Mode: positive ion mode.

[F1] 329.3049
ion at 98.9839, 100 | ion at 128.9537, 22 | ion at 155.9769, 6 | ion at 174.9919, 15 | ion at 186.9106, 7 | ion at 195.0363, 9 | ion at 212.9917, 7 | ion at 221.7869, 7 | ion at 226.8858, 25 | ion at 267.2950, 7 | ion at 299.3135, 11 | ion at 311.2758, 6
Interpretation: Ion formula C20H41O3+; adduct and structure open. A better scan would help confirm this. Observed at 31.9 min.

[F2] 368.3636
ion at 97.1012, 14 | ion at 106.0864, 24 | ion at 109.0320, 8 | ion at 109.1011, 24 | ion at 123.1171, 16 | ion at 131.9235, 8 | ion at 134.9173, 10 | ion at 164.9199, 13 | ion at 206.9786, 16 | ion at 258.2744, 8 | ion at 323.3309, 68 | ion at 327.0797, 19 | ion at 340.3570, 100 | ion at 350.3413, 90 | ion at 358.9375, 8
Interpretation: Small ions: 123.1171 C9H15+, 109.1011 C8H13+, 106.0864 C4H12NO2+, 97.1012 C7H13+. Observed at 31.4 min.

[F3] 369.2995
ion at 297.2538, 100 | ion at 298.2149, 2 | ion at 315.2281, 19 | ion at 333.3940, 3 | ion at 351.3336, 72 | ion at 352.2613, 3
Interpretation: Tentative composition C22H41O4+. A better scan would help confirm this. Much of the strong signal is not assigned to this ion. Observed at 31.4 min.

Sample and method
Organism: Homo sapiens
Mass spectrometer: LTQ Orbitrap Velos
Sample: treatment: MERS-CoV delta35 mutant infection; material: Calu-3 2B4 cells; method: lipidomics, positive mode; time: 7 hours
Project: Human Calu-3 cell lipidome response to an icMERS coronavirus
